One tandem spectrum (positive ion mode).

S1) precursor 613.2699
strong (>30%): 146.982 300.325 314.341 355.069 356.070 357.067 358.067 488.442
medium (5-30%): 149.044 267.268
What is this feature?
Unassigned. RT = 2487 s

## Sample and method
Species: Homo sapiens
Mass spectrometer: LTQ Orbitrap Velos
Treatment: mock infection
Method: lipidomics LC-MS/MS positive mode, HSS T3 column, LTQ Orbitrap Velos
Material: primary human airway epithelial cells
Time: 12 h
Dataset: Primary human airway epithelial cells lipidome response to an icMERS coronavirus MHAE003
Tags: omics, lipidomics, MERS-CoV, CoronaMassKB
